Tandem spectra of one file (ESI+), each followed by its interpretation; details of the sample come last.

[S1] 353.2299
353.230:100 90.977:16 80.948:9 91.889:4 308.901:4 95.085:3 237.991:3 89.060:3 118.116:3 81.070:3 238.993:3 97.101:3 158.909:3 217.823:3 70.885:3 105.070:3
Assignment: Tentative composition C18H34NaO5+. This scan alone may not settle the call. RT 245 s.

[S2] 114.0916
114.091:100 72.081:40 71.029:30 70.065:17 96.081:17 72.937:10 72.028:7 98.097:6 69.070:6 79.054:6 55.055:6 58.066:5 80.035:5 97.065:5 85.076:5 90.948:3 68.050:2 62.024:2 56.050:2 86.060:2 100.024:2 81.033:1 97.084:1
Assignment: Likely formula C6H11NO ([M+H]+, ion C6H12NO+). Confidence 0.86. RT 239 s.
Structure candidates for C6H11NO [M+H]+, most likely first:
- 3-iminohexan-2-one, CCCC(=N)C(C)=O (8%)
- 2-Acetylpyrrolidine, CC(=O)C1CCCN1 (5%)
- 5-iminohexan-2-one, CC(=N)CCC(C)=O (3%)
- none of these (84%)
Peak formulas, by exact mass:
- 114.091 C6H12NO+ precursor
- 97.065 C6H9O+
- 96.081 C6H10N+
- 86.060 C4H8NO+
- 79.054 C6H7+
- 72.081 C4H10N+
- 70.065 C4H8N+
- 69.070 C5H9+
- 68.050 C4H6N+
- 58.066 C3H8N+
- 56.050 C3H6N+
- 55.055 C4H7+

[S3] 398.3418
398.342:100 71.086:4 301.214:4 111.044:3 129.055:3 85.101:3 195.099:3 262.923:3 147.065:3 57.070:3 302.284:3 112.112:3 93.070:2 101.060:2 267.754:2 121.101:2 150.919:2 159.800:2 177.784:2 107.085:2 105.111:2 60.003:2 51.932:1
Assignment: Tentative composition C27H44NO+. This scan alone may not settle the call. RT 242 s.

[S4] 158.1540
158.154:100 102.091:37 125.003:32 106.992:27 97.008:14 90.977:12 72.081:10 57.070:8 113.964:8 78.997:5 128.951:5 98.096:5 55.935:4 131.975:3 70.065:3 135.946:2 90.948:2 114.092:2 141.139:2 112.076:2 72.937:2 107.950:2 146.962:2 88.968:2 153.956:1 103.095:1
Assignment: The ion is C9H20NO+. RT 244 s.

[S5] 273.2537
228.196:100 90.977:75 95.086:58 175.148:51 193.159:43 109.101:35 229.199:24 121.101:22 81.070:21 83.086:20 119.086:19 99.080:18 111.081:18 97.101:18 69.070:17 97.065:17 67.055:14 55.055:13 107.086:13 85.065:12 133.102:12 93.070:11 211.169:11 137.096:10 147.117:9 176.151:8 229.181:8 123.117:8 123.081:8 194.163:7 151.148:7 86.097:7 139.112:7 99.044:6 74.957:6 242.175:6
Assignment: Neutral losses: C2H7N to 228.196. By mass alone: 151.148 C11H19+, 123.117 C9H15+, 109.101 C8H13+, 99.080 C6H11O+, 97.101 C7H13+, 95.086 C7H11+, 86.097 C5H12N+, 85.065 C5H9O+, 83.086 C6H11+, 81.070 C6H9+, 69.070 C5H9+, 67.055 C5H7+, 55.055 C4H7+. RT 241 s.

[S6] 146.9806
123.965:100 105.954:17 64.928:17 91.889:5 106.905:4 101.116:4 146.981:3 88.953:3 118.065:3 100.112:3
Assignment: Likely inorganic or metal-containing ion. Confidence 0.80. RT 243 s.

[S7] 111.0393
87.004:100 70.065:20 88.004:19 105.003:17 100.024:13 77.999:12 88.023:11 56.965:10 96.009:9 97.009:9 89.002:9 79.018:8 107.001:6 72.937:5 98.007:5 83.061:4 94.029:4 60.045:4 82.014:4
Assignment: Unassigned. RT 239 s.

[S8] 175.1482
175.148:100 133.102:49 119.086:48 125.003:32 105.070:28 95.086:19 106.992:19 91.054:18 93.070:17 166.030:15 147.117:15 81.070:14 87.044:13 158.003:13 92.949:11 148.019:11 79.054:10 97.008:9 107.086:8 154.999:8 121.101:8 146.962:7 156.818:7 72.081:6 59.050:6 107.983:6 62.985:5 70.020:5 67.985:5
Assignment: Tentative composition C13H19+. May be an in-source fragment. Confidence 0.82. RT 247 s.
Peak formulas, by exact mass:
- 175.148 C13H19+ precursor
- 147.117 C11H15+
- 133.102 C10H13+
- 121.101 C9H13+
- 119.086 C9H11+
- 107.086 C8H11+
- 105.070 C8H9+
- 95.086 C7H11+
- 93.070 C7H9+
- 91.054 C7H7+
- 81.070 C6H9+
- 79.054 C6H7+

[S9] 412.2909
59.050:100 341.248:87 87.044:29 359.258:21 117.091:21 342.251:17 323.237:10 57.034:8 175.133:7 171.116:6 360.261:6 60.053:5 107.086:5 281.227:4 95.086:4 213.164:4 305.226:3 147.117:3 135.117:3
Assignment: By mass alone: 117.091 C6H13O2+, 107.086 C8H11+, 87.044 C4H7O2+, 59.050 C3H7O+, 57.034 C3H5O+. RT 238 s.

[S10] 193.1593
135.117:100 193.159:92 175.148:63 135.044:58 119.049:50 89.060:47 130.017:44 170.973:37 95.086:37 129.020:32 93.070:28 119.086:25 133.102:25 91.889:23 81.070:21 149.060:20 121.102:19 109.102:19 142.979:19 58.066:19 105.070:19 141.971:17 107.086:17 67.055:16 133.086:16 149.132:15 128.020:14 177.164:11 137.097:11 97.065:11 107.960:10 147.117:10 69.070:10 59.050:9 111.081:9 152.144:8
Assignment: The ion is C13H21O+. This scan alone may not settle the call. Confidence 0.96. RT 245 s.
Structure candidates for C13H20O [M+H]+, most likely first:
- Ionone, CC(=O)C=CC1C(C)=CCCC1(C)C (31%)
- beta-ionone, CC(=O)C=CC1=C(C)CCCC1(C)C (20%)
- Myrac aldehyde, CC(C)=CCCC1=CCC(C=O)CC1 (7%)
- CC(=O)CCC1=C(C)C=CCC1(C)C (4%)
- none of these (38%)
Peak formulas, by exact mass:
- 193.159 C13H21O+ precursor
- 175.148 C13H19+
- 149.132 C11H17+
- 147.117 C11H15+
- 137.097 C9H13O+
- 135.117 C10H15+
- 133.102 C10H13+
- 121.102 C9H13+
- 119.086 C9H11+
- 111.081 C7H11O+
- 109.102 C8H13+
- 107.086 C8H11+
- 105.070 C8H9+
- 97.065 C6H9O+
- 95.086 C7H11+
- 93.070 C7H9+
- 81.070 C6H9+
- 69.070 C5H9+
- 67.055 C5H7+
- 59.050 C3H7O+

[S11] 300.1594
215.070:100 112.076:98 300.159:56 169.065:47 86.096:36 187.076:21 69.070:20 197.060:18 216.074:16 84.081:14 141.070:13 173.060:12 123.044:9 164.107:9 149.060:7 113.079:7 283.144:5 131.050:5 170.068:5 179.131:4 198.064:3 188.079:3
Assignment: [M+H]+ of C18H21NO3; best candidate, uncertain: O=C(C=CC=CC=Cc1ccc(O)c(O)c1)N1CCCCC1. Confidence 0.56. RT 240 s.
Structure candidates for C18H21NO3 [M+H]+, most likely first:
- O=C(C=CC=CC=Cc1ccc(O)c(O)c1)N1CCCCC1 (56%)
- none of these (44%)
Peak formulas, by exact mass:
- 300.159 C18H22NO3+ precursor
- 215.070 C13H11O3+
- 197.060 C13H9O2+
- 187.076 C12H11O2+
- 173.060 C11H9O2+
- 169.065 C12H9O+
- 164.107 C10H14NO+
- 149.060 C9H9O2+
- 141.070 C11H9+
- 131.050 C9H7O+
- 123.044 C7H7O2+
- 112.076 C6H10NO+
- 86.096 C5H12N+
- 84.081 C5H10N+
- 69.070 C5H9+

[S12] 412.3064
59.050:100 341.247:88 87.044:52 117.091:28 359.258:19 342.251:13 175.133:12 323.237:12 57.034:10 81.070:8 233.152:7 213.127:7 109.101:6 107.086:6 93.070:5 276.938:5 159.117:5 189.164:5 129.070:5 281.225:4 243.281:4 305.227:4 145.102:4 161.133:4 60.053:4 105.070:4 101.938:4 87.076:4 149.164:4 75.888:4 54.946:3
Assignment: Tentatively Norcholic acid, CC(CC(=O)O)C1CCC2C3C(O)CC4CC(O)CCC4(C)C3CC(O)C12C or a related isomer (C23H38O5, [M+NH4]+). Likely class: Steroids and steroid derivatives. This scan alone may not settle the call. Confidence 0.64. RT 240 s.
Structure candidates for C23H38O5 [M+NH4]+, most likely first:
- Noravicholic acid, CC(CC(=O)O)C1C(O)CC2C3C(O)CC4CC(O)CCC4(C)C3CCC21C (19%)
- Norcholic acid, CC(CC(=O)O)C1CCC2C3C(O)CC4CC(O)CCC4(C)C3CC(O)C12C (16%)
- Norhyocholic acid, CC(CC(=O)O)C1CCC2C3C(O)C(O)C4CC(O)CCC4(C)C3CCC12C (6%)
- CC12CCC(O)CC1CC(O)C1C2CC(O)C2(C)C(CCCC(=O)O)CCC12 (5%)
- CC(CCC(=O)O)C1CCC2C1C(O)CC1C2C(O)CC2CC(O)CCC21C (4%)
- none of these (50%)
Peak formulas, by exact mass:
- 359.258 C23H35O3+
- 341.247 C23H33O2+
- 323.237 C23H31O+
- 213.127 C15H17O+
- 189.164 C14H21+
- 175.133 C9H19O3+
- 161.133 C12H17+
- 159.117 C12H15+
- 145.102 C11H13+
- 129.070 C10H9+
- 117.091 C6H13O2+
- 109.101 C8H13+
- 107.086 C8H11+
- 105.070 C8H9+
- 93.070 C7H9+
- 87.044 C4H7O2+
- 81.070 C6H9+
- 59.050 C3H7O+
- 57.034 C3H5O+

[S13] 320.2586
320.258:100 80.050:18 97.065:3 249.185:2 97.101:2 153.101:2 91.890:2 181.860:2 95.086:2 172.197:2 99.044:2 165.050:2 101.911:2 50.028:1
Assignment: Likely formula C20H33NO2 ([M+H]+, ion C20H34NO2+). Confidence 0.82. RT 239 s.
Peak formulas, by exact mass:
- 320.258 C20H34NO2+ precursor
- 249.185 C16H25O2+
- 99.044 C5H7O2+
- 97.101 C7H13+
- 97.065 C6H9O+
- 95.086 C7H11+
- 80.050 C5H6N+

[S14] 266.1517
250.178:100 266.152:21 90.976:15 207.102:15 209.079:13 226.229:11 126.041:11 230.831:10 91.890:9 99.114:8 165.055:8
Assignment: Tentative composition C13H25KNO2+. Another ion of the same compound would help confirm this. Much of the strong signal is not assigned to this ion. RT 244 s.

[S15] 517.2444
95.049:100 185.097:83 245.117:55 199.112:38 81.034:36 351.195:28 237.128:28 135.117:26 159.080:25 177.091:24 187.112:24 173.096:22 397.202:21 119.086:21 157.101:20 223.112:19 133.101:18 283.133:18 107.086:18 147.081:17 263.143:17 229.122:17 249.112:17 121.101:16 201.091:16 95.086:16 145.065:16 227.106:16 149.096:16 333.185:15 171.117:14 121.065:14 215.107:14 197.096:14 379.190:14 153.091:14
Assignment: Likely formula C28H36O9 ([M+H]+, ion C28H37O9+). Confidence 0.80. RT 243 s.
Peak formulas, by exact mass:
- 397.202 C24H29O5+
- 379.190 C24H27O4+
- 351.195 C23H27O3+
- 333.185 C23H25O2+
- 283.133 C18H19O3+
- 263.143 C19H19O+
- 249.112 C14H17O4+
- 245.117 C15H17O3+
- 237.128 C17H17O+
- 229.122 C15H17O2+
- 227.106 C15H15O2+
- 223.112 C16H15O+
- 215.107 C14H15O2+
- 201.091 C13H13O2+
- 199.112 C14H15O+
- 197.096 C14H13O+
- 187.112 C13H15O+
- 185.097 C13H13O+
- 177.091 C11H13O2+
- 173.096 C12H13O+
- 171.117 C13H15+
- 159.080 C11H11O+
- 157.101 C12H13+
- 153.091 C9H13O2+
- 149.096 C10H13O+
- 147.081 C10H11O+
- 145.065 C10H9O+
- 135.117 C10H15+
- 133.101 C10H13+
- 121.101 C9H13+
- 121.065 C8H9O+
- 119.086 C9H11+
- 107.086 C8H11+
- 95.086 C7H11+
- 95.049 C6H7O+
- 81.034 C5H5O+

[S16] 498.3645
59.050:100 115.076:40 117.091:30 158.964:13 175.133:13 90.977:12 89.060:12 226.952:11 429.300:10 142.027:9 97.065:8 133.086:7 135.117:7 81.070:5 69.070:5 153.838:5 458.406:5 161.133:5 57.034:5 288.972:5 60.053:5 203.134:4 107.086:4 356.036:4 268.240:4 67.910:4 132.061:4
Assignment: Likely formula C24H48O9 ([M+NH4]+, ion C24H52NO9+). Likely class: Organooxygen compounds. Confidence 0.83. RT 246 s.
Peak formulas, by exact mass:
- 175.133 C9H19O3+
- 161.133 C12H17+
- 135.117 C10H15+
- 133.086 C6H13O3+
- 117.091 C6H13O2+
- 115.076 C6H11O2+
- 107.086 C8H11+
- 97.065 C6H9O+
- 89.060 C4H9O2+
- 81.070 C6H9+
- 69.070 C5H9+
- 59.050 C3H7O+
- 57.034 C3H5O+

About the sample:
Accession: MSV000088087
